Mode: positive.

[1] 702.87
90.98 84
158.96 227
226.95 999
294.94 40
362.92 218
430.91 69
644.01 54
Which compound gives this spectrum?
Probably not a sample metabolite as such: salt cluster ion, C7H14O21P2Na9+. Eluted at 14 s.

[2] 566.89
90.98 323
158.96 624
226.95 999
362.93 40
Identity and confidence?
Likely inorganic or metal-containing ion. Eluted at 14 s.

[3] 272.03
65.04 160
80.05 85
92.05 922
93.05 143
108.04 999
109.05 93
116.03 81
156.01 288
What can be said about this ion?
[M+H]+ of C9H10N4O2S2, probably sulfamethizole, Cc1nnc(NS(=O)(=O)c2ccc(N)cc2)s1. The selected precursor is its M+1 isotope peak. Eluted at 201 s.

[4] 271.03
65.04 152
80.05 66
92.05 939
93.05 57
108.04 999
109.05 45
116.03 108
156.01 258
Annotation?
Ion formula probably C9H11N4O2S2+. A better scan would help confirm this. Eluted at 202 s.
Ranked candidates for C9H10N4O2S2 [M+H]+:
- sulfamethizole, Cc1nnc(NS(=O)(=O)c2ccc(N)cc2)s1 43%
- something else 57%

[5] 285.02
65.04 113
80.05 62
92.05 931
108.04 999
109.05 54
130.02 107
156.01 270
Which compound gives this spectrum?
[M+H]+ of C10H9ClN4O2S, probably Sulfachloropyridazine, Nc1ccc(S(=O)(=O)Nc2ccc(Cl)nn2)cc1. Class: Benzene and substituted derivatives. Eluted at 220 s.
Ranked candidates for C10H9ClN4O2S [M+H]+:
- Sulfachloropyridazine, Nc1ccc(S(=O)(=O)Nc2ccc(Cl)nn2)cc1 86%
- Sulfaclozine, Nc1ccc(S(=O)(=O)Nc2cncc(Cl)n2)cc1 4%
- something else 10%

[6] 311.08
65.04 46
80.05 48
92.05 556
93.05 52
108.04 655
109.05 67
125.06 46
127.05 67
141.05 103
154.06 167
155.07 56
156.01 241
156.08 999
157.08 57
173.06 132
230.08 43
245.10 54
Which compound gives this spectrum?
[M+H]+ of C12H14N4O4S, probably Sulfadimethoxine, COc1cc(NS(=O)(=O)c2ccc(N)cc2)nc(OC)n1. Class: Benzene and substituted derivatives. Eluted at 261 s.
Ranked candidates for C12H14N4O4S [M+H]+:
- Sulfadimethoxine, COc1cc(NS(=O)(=O)c2ccc(N)cc2)nc(OC)n1 77%
- sulphamoprine, COc1cc(OC)nc(NS(=O)(=O)c2ccc(N)cc2)n1 9%
- Sulfadoxine, COc1ncnc(NS(=O)(=O)c2ccc(N)cc2)c1OC 5%
- something else 9%

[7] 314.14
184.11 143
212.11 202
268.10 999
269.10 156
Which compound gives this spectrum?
[M+H]+ of C18H19NO4, probably Coumarin 314, CCOC(=O)c1cc2cc3c4c(c2oc1=O)CCCN4CCC3. Class: Coumarins and derivatives. Eluted at 354 s.
Ranked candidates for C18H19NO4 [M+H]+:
- Coumarin 314, CCOC(=O)c1cc2cc3c4c(c2oc1=O)CCCN4CCC3 89%
- something else 11%

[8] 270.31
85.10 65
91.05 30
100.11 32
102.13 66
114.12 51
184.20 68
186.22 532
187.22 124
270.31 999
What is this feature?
Ion formula probably C18H40N+. A better scan would help confirm this. Eluted at 384 s.

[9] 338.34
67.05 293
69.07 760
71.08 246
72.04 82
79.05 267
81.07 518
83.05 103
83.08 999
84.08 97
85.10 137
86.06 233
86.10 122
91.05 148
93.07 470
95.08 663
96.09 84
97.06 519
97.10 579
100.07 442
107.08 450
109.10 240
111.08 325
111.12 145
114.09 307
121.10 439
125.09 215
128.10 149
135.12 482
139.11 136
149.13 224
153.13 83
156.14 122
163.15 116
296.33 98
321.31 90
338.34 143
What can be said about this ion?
Tentatively the lipid FA 22:1 amide (C22H43NO, [M+H]+). Eluted at 595 s.

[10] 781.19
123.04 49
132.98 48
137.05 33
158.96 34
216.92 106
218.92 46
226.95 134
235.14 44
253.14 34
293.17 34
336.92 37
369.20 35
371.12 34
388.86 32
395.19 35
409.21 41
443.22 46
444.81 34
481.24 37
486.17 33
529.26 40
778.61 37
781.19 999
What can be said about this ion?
Likely siloxane background ion. A better scan would help confirm this. Eluted at 639 s.

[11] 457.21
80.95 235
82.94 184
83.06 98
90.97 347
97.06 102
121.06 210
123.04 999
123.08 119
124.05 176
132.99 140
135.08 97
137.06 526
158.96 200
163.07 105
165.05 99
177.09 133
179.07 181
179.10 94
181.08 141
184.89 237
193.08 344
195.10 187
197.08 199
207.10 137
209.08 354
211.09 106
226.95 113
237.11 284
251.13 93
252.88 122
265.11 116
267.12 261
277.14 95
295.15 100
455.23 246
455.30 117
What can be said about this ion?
Ion formula probably C20H34NaO10+. The call may need more than this one scan. Eluted at 647 s.

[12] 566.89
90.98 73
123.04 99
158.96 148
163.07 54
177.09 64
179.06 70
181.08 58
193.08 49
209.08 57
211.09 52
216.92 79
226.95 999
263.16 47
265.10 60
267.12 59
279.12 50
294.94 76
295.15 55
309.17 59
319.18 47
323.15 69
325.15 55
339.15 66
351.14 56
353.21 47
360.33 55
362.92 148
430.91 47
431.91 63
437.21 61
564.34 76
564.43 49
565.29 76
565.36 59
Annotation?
Likely inorganic or metal-containing ion. A better scan would help confirm this. Eluted at 661 s.

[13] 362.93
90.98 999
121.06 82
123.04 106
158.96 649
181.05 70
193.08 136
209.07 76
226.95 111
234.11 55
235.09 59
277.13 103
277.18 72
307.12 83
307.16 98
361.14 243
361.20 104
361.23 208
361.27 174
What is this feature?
Likely inorganic or metal-containing ion. A better scan would help confirm this. Eluted at 677 s.

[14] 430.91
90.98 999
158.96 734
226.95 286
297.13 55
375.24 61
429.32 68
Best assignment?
Probably not a sample metabolite as such: salt cluster ion, C6H6O12Na7+. Eluted at 683 s.

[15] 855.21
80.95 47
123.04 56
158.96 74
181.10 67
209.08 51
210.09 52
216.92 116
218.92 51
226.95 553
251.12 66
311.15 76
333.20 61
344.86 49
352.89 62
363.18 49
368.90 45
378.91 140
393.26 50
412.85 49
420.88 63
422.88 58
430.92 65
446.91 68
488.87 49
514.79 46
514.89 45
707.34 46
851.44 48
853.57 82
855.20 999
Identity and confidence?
Likely siloxane background ion. A better scan would help confirm this. Eluted at 685 s.

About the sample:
Source: Homo sapiens
Acquired on: maXis
Preparation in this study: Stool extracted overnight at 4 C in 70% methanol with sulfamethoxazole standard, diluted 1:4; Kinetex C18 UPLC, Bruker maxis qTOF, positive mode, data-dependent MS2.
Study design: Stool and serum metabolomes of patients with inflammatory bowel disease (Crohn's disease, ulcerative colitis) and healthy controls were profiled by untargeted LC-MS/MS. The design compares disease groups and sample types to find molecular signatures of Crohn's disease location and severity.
Run type: standard
Material: standard mix
Data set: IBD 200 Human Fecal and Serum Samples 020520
